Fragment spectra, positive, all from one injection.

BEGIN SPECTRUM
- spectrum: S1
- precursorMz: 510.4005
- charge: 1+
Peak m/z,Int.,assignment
57.0704,30,C4H9+
59.0496,11,C3H7O+
70.0655,48,
71.0858,34,C5H11+
73.0287,69,C3H5O2+
85.0763,6,
85.1013,23,C6H13+
86.0965,8,
87.0441,21,C4H7O2+
89.0598,100,C4H9O2+
117.0561,8,C5H9O3+
133.0862,56,C6H13O3+
177.1125,17,C8H17O4+
283.1743,33,C12H27O7+
339.2905,10,
385.2928,28,
386.2957,8,
465.3806,7,C25H53O7+ loss of CH3NO
END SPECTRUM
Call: Tentative composition C26H56NO8+. RT 5.7 min.

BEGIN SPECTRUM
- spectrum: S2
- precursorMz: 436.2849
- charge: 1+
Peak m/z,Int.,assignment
57.0704,15,C4H9+
69.0702,30,C5H9+
71.0859,14,C5H11+
81.0701,16,C6H9+
83.0857,17,C6H11+
89.0598,25,
95.0856,17,C7H11+
97.1012,18,C7H13+
105.0700,38,C8H9+
123.0442,100,C7H7O2+
133.0862,18,
137.0601,22,C8H9O2+
163.0753,19,C10H11O2+
312.1585,87,C19H22NO3+ loss of C9H16
313.1620,22,
368.2224,18,C23H30NO3+ loss of C5H8
401.3416,16,
419.3524,30,
END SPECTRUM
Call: C28H38NO3+; most likely C28H37NO3 as [M+H]+. No structure assigned. This scan alone may not settle the call. RT 5.6 min.

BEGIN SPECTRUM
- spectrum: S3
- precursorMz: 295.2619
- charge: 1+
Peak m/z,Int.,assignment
55.0547,41,C4H7+
57.0704,38,C4H9+
67.0546,42,C5H7+
69.0702,100,C5H9+
81.0700,91,C6H9+
83.0856,96,C6H11+
95.0855,98,C7H11+
97.1012,93,C7H13+ loss of C12H22O2
109.1013,67,C8H13+ loss of C11H22O2
111.1169,40,C8H15+ loss of C11H20O2
121.1013,43,
123.1169,35,C9H15+ loss of C10H20O2
133.1013,44,C10H13+ loss of C9H22O2
135.1170,40,C10H15+ loss of C9H20O2
147.1170,36,C11H15+ loss of C8H20O2
149.1326,40,C11H17+ loss of C8H18O2
245.2262,82,C18H29+ loss of CH6O2
263.2365,70,C18H31O+ loss of CH4O
END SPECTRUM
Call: Tentatively the lipid FA 18:1;O methyl ester (C19H36O3, [M+H-H2O]+). RT 5.6 min.

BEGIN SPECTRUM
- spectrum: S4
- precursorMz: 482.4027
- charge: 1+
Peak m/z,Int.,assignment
81.0700,37,C6H9+
89.0597,61,
95.0855,100,C7H11+
107.0856,46,C8H11+
109.1013,71,C8H13+
111.0805,41,C7H11O+
121.1013,47,
135.1171,54,C10H15+
149.1326,42,C11H17+
161.1325,44,C12H17+
163.1481,67,C12H19+
175.1483,40,C13H19+
177.1639,35,C13H21+
189.1640,36,C14H21+
203.1797,60,C15H23+
215.1795,39,C16H23+
423.3624,58,
441.3731,42,
END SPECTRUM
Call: Composition C25H56NO7+; not identified further. This scan alone may not settle the call. RT 5.6 min.

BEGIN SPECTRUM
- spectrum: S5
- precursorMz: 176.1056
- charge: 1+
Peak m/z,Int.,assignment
58.0656,13,C3H8N+ loss of C8H6O
82.0527,94,
83.0612,9,
93.0448,10,
94.0526,24,
95.0604,45,
95.0855,13,C7H11+ loss of C4H3NO
107.0856,12,C8H11+ loss of C3H3NO
108.0682,20,
119.0492,29,C8H7O+ loss of C3H7N
120.0557,13,
121.1013,19,
134.0715,52,
135.0685,15,
135.0793,89,C9H11O+ loss of C2H3N
136.0880,13,
161.0820,19,
176.1059,100,precursor
END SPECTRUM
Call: Tentative composition C11H14NO+. This scan alone may not settle the call. RT 5.6 min.

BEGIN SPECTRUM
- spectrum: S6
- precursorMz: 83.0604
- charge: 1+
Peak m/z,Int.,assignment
56.0500,100,C3H6N+ loss of HCN
57.0533,4,
83.0605,37,precursor
END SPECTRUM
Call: C4H7N2+; most likely C4H6N2 as [M+H]+. No structure assigned. RT 5.7 min.
Candidates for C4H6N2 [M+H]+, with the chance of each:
0.39 Fomepizole, Cc1cn[nH]c1
0.09 4-methylimidazole, Cc1cnc[nH]1
0.52 something else

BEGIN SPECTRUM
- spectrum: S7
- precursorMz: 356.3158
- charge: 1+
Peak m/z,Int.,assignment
57.0704,37,C4H9+
69.0702,53,C5H9+
71.0859,29,C5H11+
72.0811,30,C4H10N+
81.0701,61,C6H9+
83.0856,64,C6H11+
86.0965,38,C5H12N+
95.0855,62,C7H11+
97.1012,60,C7H13+
109.1012,42,C8H13+
111.1169,28,C8H15+
121.1014,34,
135.1170,36,C10H15+
303.3042,26,
310.3096,29,C20H40NO+ loss of CH2O2
321.3150,29,
338.3414,100,
339.3454,26,
END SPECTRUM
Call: C21H42NO3+; most likely C21H41NO3 as [M+H]+. No structure assigned. RT 5.7 min.

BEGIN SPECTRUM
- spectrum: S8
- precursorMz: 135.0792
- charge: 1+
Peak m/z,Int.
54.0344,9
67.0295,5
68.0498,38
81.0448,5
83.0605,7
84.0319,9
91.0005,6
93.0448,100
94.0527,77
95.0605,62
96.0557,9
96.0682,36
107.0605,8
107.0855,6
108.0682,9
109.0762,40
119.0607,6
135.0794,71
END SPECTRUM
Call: Tentative composition C9H11O+. This scan alone may not settle the call. Much of the strong signal is not assigned to this ion. RT 5.7 min.

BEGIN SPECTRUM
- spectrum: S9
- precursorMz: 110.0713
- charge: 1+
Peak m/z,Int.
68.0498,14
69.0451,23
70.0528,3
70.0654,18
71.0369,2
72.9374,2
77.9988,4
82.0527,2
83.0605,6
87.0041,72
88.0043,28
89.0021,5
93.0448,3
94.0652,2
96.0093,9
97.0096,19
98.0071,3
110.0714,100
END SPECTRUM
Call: Composition C5H8N3+; not identified further. This scan alone may not settle the call. RT 5.7 min.

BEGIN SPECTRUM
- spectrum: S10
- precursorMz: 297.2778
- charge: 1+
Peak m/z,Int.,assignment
57.0703,72,C4H9+
69.0702,98,C5H9+
71.0858,54,C5H11+
81.0700,81,C6H9+
83.0856,95,C6H11+
93.0699,43,C7H9+
95.0855,88,C7H11+
97.0648,36,C6H9O+
97.1012,89,C7H13+
107.0856,53,C8H11+ loss of C11H26O2
109.1013,56,C8H13+ loss of C11H24O2
111.1169,43,C8H15+ loss of C11H22O2
121.1013,86,
135.1170,100,C10H15+ loss of C9H22O2
149.1325,60,C11H17+ loss of C8H20O2
163.1480,35,C12H19+ loss of C7H18O2
247.2417,92,C18H31+ loss of CH6O2
265.2522,56,C18H33O+ loss of CH4O
END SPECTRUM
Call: Tentatively the lipid FA 18:1 methyl ester (C19H36O2, [M+H]+). RT 5.8 min.

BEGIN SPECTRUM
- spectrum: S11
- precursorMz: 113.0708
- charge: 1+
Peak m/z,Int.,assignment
54.0343,15,C3H4N+ loss of C2H5NO
60.0448,7,C2H6NO+ loss of C3H3N
70.0290,31,C3H4NO+ loss of C2H5N
70.0654,30,C4H8N+ loss of HNCO
71.0293,7,
71.0606,17,C3H7N2+ loss of C2H2O
72.0810,11,
72.9374,14,
83.0605,100,C4H7N2+ loss of CH2O
89.0020,15,
90.0007,9,
90.9477,6,
95.0603,10,C5H7N2+ loss of H2O
96.0080,20,
96.0807,17,
98.0073,14,
99.0059,8,
113.0711,12,precursor
END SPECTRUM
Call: C5H9N2O+; most likely C5H8N2O as [M+H]+. No structure assigned. RT 5.6 min.

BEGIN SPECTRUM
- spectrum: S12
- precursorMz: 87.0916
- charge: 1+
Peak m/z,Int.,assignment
53.0391,2,
58.0656,6,C3H8N+ loss of CH3N
59.0608,7,C2H7N2+ loss of C2H4
60.0449,3,
69.0339,1,
69.0701,1,
70.0654,81,C4H8N+ loss of NH3
70.9421,2,
71.0494,3,
71.0688,3,
87.0917,100,precursor
END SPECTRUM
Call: Tentatively Piperazine, C1CNCCN1 (C4H10N2, [M+H]+). RT 5.6 min.
Candidates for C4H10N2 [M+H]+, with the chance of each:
0.70 Piperazine, C1CNCCN1
0.04 pyrrolidin-3-amine, NC1CCNC1
0.26 something else

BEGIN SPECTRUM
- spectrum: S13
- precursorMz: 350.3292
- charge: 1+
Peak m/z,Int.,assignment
57.0704,32,C4H9+
62.0605,15,
67.0545,6,C5H7+
70.0654,6,
71.0858,33,C5H11+
81.0700,12,C6H9+
85.1012,21,C6H13+
89.0597,83,
95.0855,11,C7H11+
107.0704,6,C4H11O3+
109.1014,7,C8H13+
116.0707,10,
121.1012,6,
133.0862,16,
151.0966,100,C6H15O4+ loss of C13H29N
152.0999,6,
264.2680,11,C18H34N+ loss of CH10O4
277.2157,6,
END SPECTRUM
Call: Tentatively 2-[2-(2-tridecoxyethoxy)ethoxy]ethanol, CCCCCCCCCCCCCOCCOCCOCCO or a related isomer (C19H40O4, [M+NH4]+). Likely class: Organooxygen compounds. RT 5.6 min.
Candidates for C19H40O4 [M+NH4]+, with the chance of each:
0.55 2-[2-(2-tridecoxyethoxy)ethoxy]ethanol, CCCCCCCCCCCCCOCCOCCOCCO
0.07 2-[2-[2-(11-methyldodecoxy)ethoxy]ethoxy]ethanol, CC(C)CCCCCCCCCCOCCOCCOCCO
0.38 something else

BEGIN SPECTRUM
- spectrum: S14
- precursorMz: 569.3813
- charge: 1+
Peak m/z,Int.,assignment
85.0285,12,C4H5O2+
89.0597,39,
95.0856,20,C7H11+
107.0856,12,C8H11+
109.1013,16,C8H13+
119.0857,13,C9H11+
121.1013,14,
127.0392,100,C6H7O3+
133.0876,25,
133.1029,15,
145.0496,22,C6H9O4+
147.1169,14,C11H15+
149.1327,12,C11H17+
161.1323,12,C12H17+
175.1482,17,C13H19+
177.1640,17,C13H21+
189.1640,27,C14H21+
203.1433,21,C14H19O+
END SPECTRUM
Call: Tentative composition C35H53O6+. RT 5.6 min.

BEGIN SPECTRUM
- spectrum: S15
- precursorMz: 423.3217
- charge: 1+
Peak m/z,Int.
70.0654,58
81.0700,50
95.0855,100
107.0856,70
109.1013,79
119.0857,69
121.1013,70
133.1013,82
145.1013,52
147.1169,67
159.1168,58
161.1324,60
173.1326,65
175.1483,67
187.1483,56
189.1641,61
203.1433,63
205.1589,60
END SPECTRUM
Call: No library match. Candidate ion formulas, none certain: C24H43N2O4+ 0.44. Small ions: 173.1326 C13H17+, 161.1324 C12H17+, 159.1168 C12H15+, 147.1169 C11H15+, 145.1013 C11H13+, 133.1013 C10H13+, 119.0857 C9H11+, 109.1013 C8H13+, 107.0856 C8H11+, 95.0855 C7H11+, 81.0700 C6H9+, 70.0654 C4H8N+. Possible markers: 70.0654 (proline immonium). RT 5.6 min.

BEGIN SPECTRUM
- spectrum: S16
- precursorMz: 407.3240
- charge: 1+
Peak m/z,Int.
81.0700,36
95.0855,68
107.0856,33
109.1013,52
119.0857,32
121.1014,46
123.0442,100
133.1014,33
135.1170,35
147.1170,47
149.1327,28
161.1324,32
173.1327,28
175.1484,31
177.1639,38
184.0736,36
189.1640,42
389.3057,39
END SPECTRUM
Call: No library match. No confident formula. Small ions: 173.1327 C13H17+, 161.1324 C12H17+, 149.1327 C11H17+, 147.1170 C11H15+, 135.1170 C10H15+, 133.1014 C10H13+, 119.0857 C9H11+, 109.1013 C8H13+, 107.0856 C8H11+, 95.0855 C7H11+, 81.0700 C6H9+. RT 5.6 min.

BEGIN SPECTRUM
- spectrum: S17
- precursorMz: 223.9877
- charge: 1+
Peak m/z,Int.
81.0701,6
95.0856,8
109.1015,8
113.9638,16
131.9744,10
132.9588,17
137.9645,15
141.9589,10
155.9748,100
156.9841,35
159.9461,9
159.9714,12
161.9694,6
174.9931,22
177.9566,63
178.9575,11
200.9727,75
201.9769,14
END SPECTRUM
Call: Likely inorganic or metal-containing ion. RT 5.6 min.

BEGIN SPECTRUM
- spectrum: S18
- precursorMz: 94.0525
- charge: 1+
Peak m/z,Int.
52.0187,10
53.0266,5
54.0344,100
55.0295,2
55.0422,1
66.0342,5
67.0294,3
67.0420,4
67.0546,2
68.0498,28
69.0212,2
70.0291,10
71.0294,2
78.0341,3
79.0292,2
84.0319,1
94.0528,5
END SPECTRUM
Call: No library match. No confident formula. Small ions: 66.0342 C4H4N+, 54.0344 C3H4N+, 52.0187 C3H2N+. RT 5.8 min.

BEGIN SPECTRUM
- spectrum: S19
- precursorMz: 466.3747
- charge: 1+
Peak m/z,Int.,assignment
57.0704,38,C4H9+
71.0858,45,C5H11+
73.0287,64,C3H5O2+
85.1013,28,C6H13+
86.0965,77,
89.0597,100,
132.1022,35,
133.0861,77,
134.0898,6,
177.1123,11,
239.1488,84,C10H23O6+
240.1523,10,
308.2946,13,
313.2736,10,
336.2898,16,C21H38NO2+ loss of C3H14O5
341.2662,27,
342.2701,6,
421.3525,16,C23H49O6+ loss of CH3NO
END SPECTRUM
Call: Tentative composition C24H52NO7+. RT 5.7 min.

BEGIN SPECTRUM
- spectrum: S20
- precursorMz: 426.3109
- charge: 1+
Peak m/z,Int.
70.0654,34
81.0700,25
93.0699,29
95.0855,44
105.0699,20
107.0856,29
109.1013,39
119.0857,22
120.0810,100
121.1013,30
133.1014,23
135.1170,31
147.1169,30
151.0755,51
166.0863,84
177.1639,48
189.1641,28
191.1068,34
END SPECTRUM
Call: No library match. Candidate ion formulas, none certain: C26H40N3O2+ 0.13. Small ions: 147.1169 C11H15+, 135.1170 C10H15+, 133.1014 C10H13+, 120.0810 C8H10N+, 119.0857 C9H11+, 109.1013 C8H13+, 107.0856 C8H11+, 105.0699 C8H9+, 95.0855 C7H11+, 93.0699 C7H9+, 81.0700 C6H9+, 70.0654 C4H8N+. Possible markers: 120.0810 (phenylalanine immonium), 70.0654 (proline immonium). RT 5.7 min.

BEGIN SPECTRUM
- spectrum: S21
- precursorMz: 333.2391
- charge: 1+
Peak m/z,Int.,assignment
57.0707,4,C4H9+
67.0551,3,C5H7+
69.0702,7,C5H9+
71.0862,2,C5H11+
74.0972,3,
81.0700,4,C6H9+
89.0597,5,
91.0550,4,C7H7+
95.0864,3,C7H11+
105.0706,2,C8H9+
109.1020,2,C8H13+
121.1025,2,
135.1190,2,
151.0986,2,
152.1452,2,
176.1583,3,
209.0843,4,
333.2397,100,precursor
END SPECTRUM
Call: C19H34NaO3+; most likely C19H34O3 as [M+Na]+. No structure assigned. RT 5.7 min.

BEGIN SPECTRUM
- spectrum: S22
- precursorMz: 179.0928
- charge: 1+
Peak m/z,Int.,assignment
68.0498,5,C4H6N+ loss of C4H5N3O
69.0450,2,
95.0604,25,C5H7N2+ loss of C3H4N2O
96.0556,4,C4H6N3+ loss of C4H5NO
97.0761,3,
110.0714,6,C5H8N3+ loss of C3H3NO
112.0871,2,
116.9720,3,
120.0557,6,C6H6N3+ loss of C2H5NO
122.0713,2,
136.0872,3,
137.0825,100,C6H9N4+ loss of C2H2O
138.0864,8,
138.1024,4,
139.0741,2,
139.0981,3,
161.0822,2,
179.0928,15,precursor
END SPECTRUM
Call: C8H11N4O+; most likely C8H10N4O as [M+H]+. No structure assigned. RT 5.8 min.

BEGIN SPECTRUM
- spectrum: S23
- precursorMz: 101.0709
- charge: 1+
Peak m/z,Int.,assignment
55.0547,4,
56.0500,4,C3H6N+ loss of CH3NO
56.9653,3,
58.0292,2,
58.0656,3,
59.0608,100,C2H7N2+ loss of C2H2O
60.0448,16,C2H6NO+ loss of C2H3N
60.0642,3,
60.0812,3,
61.0400,1,
72.0811,4,
74.0967,2,
79.0181,1,
83.0604,1,
83.0856,1,
84.0809,2,
89.0020,1,
101.0710,8,precursor
END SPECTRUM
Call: C4H9N2O+; most likely C4H8N2O as [M+H]+. No structure assigned. RT 5.6 min.
Candidates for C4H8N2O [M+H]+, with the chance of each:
0.19 N-(1-aminoethenyl)acetamide, C=C(N)NC(C)=O
0.07 N-(methyliminomethyl)acetamide, CN=CNC(C)=O
0.74 something else

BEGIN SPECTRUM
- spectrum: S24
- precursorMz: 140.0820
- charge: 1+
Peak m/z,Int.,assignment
56.0500,5,C3H6N+ loss of C3H4N2O
57.0452,5,C2H5N2+ loss of C4H5NO
58.0292,12,C2H4NO+ loss of C4H6N2
59.0608,5,C2H7N2+ loss of C4H3NO
70.0654,5,C4H8N+ loss of C2H2N2O
72.9374,6,
95.0604,6,C5H7N2+ loss of CH3NO
97.0761,7,C5H9N2+ loss of HNCO
98.0713,100,C4H8N3+ loss of C2H2O
99.0553,20,C4H7N2O+ loss of C2H3N
99.0747,5,
100.0506,6,C3H6N3O+ loss of C3H4
113.9638,17,
116.9720,21,
118.9676,7,
122.0714,57,C6H8N3+ loss of H2O
131.9745,9,
140.0820,52,precursor
END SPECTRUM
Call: C6H10N3O+; most likely C6H9N3O as [M+H]+. No structure assigned. RT 5.7 min.

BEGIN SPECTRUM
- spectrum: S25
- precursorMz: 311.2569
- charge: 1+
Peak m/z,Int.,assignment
67.0546,51,C5H7+
69.0702,55,C5H9+
71.0858,58,C5H11+
81.0700,96,C6H9+
83.0857,41,C6H11+
93.0699,36,C7H9+
95.0856,100,C7H11+
97.1013,37,C7H13+
99.0805,57,C6H11O+
107.0856,31,C8H11+
109.1013,60,C8H13+
121.1014,55,
123.1170,29,C9H15+ loss of C10H20O3
135.1171,43,C10H15+ loss of C9H20O3
147.1169,34,C11H15+ loss of C8H20O3
252.2319,37,
279.2313,88,C18H31O2+ loss of CH4O
280.2349,27,
END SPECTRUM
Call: Composition C19H35O3+; not identified further. This scan alone may not settle the call. RT 5.7 min.

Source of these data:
Organism: Mus musculus
Acquired on: Q-Exactive
Preparation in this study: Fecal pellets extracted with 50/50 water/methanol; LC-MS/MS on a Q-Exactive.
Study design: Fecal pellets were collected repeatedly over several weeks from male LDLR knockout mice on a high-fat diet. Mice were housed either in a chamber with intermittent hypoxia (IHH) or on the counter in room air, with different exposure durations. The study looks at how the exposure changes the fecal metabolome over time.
Sample: material: feces; latitude and longitude as deposited: 32.84 N, 117.26 W; dose: 6 weeks; setting: In chamber; time: collection 1; extract: 50/50 water/methanol; genotype: LDLR knockout; treatment: intermittent hypoxia (IHH); medium: high-fat diet; cage: 5
Title: Mouse Fecal Metabolites
Keywords: Mouse, Fecal, Feces
Repository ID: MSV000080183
